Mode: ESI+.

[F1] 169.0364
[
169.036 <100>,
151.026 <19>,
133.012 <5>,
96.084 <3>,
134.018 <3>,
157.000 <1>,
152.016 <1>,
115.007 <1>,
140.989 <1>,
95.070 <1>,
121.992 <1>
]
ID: Precursor loses H2O to 151.026. Formula candidates: C4H10ClN2O3+ (33% of fragment height). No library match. It comes off at 0.8 min.

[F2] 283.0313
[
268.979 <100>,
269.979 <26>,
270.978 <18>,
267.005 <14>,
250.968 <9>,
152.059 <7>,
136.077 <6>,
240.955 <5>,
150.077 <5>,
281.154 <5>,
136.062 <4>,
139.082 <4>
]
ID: Reads as inorganic or metal-containing ion. It comes off at 0.8 min.

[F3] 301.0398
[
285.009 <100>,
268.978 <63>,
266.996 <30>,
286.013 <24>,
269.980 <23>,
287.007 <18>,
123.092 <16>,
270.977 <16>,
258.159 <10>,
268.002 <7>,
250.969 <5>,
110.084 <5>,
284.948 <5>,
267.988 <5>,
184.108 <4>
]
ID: Reads as siloxane background ion. It comes off at 0.9 min.

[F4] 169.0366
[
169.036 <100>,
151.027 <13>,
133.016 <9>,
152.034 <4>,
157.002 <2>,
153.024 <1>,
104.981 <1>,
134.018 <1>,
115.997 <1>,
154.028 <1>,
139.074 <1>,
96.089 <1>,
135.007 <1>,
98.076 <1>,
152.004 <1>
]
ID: Precursor loses H2O to 151.027, 2 H2O to 133.016. No confident formula. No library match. It comes off at 0.9 min.

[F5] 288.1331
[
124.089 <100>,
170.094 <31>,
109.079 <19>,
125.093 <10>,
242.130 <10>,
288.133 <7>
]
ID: Ion formula C15H18N3O3+; adduct and structure open. Class: Carboxylic acids and derivatives. A better scan would help confirm this. It comes off at 1.0 min.
Peaks: 242.130 C14H16N3O+ (loss of CH2O2); 288.133 C15H18N3O3+ (precursor)

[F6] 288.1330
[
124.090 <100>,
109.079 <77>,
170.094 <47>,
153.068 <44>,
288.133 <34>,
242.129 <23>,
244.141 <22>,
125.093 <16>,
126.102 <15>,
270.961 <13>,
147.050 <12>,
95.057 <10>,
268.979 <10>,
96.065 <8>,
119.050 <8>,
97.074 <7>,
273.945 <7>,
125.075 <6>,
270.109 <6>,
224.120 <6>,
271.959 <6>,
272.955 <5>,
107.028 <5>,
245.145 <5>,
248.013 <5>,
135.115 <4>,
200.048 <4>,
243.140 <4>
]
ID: Ion formula probably C15H18N3O3+. It comes off at 2.3 min.

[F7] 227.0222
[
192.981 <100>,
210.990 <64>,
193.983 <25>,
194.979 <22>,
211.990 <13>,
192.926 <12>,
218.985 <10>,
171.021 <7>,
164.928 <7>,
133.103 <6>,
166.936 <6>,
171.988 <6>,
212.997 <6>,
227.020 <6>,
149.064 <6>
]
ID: Reads as inorganic or metal-containing ion. A better scan would help confirm this. It comes off at 2.3 min.

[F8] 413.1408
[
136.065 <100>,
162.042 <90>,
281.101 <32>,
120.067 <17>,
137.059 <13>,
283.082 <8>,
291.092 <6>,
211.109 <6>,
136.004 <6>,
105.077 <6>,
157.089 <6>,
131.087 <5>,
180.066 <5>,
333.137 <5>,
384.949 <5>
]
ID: Likely N6-Threonylcarbamoyladenosine, CC(O)C(NC(=O)Nc1ncnc2c1ncn2C1OC(CO)C(O)C1O)C(=O)O (C15H20N6O8, [M+H]+). Class: Purine nucleosides. It comes off at 2.3 min.
Candidates for C15H20N6O8 [M+H]+, with the chance of each: 0.74 N6-Threonylcarbamoyladenosine, CC(O)C(NC(=O)Nc1ncnc2c1ncn2C1OC(CO)C(O)C1O)C(=O)O; 0.26 something else
Peaks: 162.042 C6H4N5O+; 180.066 C9H10NO3+; 211.109 C10H15N2O3+; 291.092 C9H15N4O7+ (loss of C6H6N2O)

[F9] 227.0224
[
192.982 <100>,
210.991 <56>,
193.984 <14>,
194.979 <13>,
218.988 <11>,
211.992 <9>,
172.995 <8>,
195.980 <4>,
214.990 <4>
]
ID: Reads as inorganic or metal-containing ion. It comes off at 2.3 min.

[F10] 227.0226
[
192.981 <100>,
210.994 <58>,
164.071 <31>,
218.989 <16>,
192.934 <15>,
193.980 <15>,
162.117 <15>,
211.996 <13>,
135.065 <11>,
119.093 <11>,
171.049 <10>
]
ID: Reads as inorganic or metal-containing ion. A better scan would help confirm this. It comes off at 2.6 min.

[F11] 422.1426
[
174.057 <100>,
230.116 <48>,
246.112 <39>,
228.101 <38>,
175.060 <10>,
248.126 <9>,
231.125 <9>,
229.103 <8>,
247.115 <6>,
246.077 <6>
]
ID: Ion formula probably C20H24NO9+. It comes off at 2.8 min.
Peaks: 228.101 C14H14NO2+ (loss of C6H10O7); 230.116 C14H16NO2+ (loss of C6H8O7); 246.077 C13H12NO4+ (loss of C7H12O5); 246.112 C14H16NO3+ (loss of C6H8O6)

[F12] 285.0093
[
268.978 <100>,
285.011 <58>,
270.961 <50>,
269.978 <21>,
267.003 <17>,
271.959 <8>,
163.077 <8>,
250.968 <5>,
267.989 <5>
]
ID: Reads as inorganic or metal-containing ion. It comes off at 3.0 min.

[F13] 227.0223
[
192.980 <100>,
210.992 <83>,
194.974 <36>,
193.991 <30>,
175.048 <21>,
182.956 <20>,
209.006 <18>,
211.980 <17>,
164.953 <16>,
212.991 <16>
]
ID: Reads as inorganic or metal-containing ion. It comes off at 3.0 min.

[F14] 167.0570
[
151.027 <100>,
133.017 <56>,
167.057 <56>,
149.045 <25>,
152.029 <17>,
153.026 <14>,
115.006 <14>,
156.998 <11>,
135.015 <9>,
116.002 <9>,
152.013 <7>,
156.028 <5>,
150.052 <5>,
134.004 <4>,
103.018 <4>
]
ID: Ion formula probably C6H15OS2+. This ion alone may not settle the call. Much of the strong signal is not assigned to this ion. It comes off at 3.1 min.

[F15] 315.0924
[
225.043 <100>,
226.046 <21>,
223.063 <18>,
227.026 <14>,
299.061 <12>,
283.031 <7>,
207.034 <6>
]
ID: Reads as siloxane background ion. It comes off at 3.1 min.

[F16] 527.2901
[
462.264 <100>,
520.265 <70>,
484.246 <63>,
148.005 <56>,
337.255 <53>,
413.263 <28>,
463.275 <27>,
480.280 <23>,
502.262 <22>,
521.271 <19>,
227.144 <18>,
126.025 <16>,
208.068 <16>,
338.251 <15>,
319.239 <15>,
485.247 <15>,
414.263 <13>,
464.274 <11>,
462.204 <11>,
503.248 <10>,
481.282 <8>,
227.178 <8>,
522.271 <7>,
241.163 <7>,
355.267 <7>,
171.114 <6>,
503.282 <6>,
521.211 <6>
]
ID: Precursor loses CH2O2 + H2O to 463.275. No confident formula. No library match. It comes off at 4.0 min.

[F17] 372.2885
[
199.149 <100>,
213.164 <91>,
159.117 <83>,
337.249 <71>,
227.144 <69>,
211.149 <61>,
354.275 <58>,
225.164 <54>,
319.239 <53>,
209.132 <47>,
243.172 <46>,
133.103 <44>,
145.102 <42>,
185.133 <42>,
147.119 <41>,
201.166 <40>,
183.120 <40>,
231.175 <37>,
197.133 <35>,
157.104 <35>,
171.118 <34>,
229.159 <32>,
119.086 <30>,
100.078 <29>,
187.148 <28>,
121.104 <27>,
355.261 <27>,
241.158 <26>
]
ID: [M+H-2H2O]+ of C24H41NO4; best candidate, uncertain: CC(CCC(N)=O)C1CCC2C3C(O)CC4CC(O)CCC4(C)C3CC(O)C12C. It comes off at 4.6 min.
Candidates for C24H41NO4 [M+H-2H2O]+, with the chance of each: 0.54 CC(CCC(N)=O)C1CCC2C3C(O)CC4CC(O)CCC4(C)C3CC(O)C12C; 0.46 something else
Peaks: 119.086 C9H11+; 145.102 C11H13+; 159.117 C12H15+; 171.118 C13H15+; 185.133 C14H17+ (loss of C10H21NO2); 187.148 C14H19+ (loss of C10H19NO2); 197.133 C15H17+ (loss of C9H21NO2); 199.149 C15H19+ (loss of C9H19NO2); 211.149 C16H19+ (loss of C8H19NO2); 213.164 C16H21+ (loss of C8H17NO2); 225.164 C17H21+ (loss of C7H17NO2); 227.144 C16H19O+ (loss of C8H19NO); 229.159 C16H21O+ (loss of C8H17NO); 231.175 C16H23O+ (loss of C8H15NO); 241.158 C17H21O+ (loss of C7H17NO); 319.239 C24H31+ (loss of 2 H2O + NH3); 355.261 C24H35O2+ (loss of NH3)

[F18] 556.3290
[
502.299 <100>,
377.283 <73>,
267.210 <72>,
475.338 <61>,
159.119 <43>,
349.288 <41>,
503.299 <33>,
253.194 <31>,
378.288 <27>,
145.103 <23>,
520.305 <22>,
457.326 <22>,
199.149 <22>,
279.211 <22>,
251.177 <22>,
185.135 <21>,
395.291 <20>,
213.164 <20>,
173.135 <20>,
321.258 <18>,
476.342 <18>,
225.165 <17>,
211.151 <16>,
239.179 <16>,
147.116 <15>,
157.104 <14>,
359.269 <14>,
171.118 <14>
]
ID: Ion C29H50NO7S+, likely [M+H]+ of C29H49NO7S; structure open. Class: Steroids and steroid derivatives. It comes off at 4.8 min.
Candidates for C29H49NO7S [M+H]+, with the chance of each: 0.12 CC(=CCCC(C)C1CCC2C3C(O)CC4CC(O)CCC4(C)C3CC(O)C12C)C(=O)NCCS(=O)(=O)O (in silico); 0.88 something else
Peaks: 147.116 C11H15+; 157.104 C9H17S+; 159.119 C9H19S+; 171.118 C13H15+; 173.135 C10H21S+; 185.135 C11H21S+; 199.149 C15H19+; 211.151 C13H23S+; 213.164 C16H21+; 225.165 C17H21+; 239.179 C18H23+; 251.177 C19H23+; 253.194 C19H25+; 267.210 C20H27+; 279.211 C21H27+; 349.288 C26H37+; 377.283 C27H37O+ (loss of C2H13NO6S); 395.291 C27H39O2+ (loss of C2H11NO5S); 475.338 C29H47O5+ (loss of H3NO2S); 502.299 C29H44NO4S+ (loss of 3 H2O); 520.305 C29H46NO5S+ (loss of 2 H2O)

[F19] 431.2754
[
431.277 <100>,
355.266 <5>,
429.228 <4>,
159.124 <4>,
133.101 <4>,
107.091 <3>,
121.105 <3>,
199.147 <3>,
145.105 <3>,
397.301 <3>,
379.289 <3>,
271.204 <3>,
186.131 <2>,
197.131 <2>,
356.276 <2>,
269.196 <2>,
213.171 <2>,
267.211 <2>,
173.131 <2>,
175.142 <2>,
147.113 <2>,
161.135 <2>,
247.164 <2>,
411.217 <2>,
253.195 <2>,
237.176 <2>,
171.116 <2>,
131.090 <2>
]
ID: Ion formula C24H40NaO5+; adduct and structure open. A better scan would help confirm this. It comes off at 5.0 min.

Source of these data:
Source given for the study: animalia
Mass spectrometer: maXis
Preparation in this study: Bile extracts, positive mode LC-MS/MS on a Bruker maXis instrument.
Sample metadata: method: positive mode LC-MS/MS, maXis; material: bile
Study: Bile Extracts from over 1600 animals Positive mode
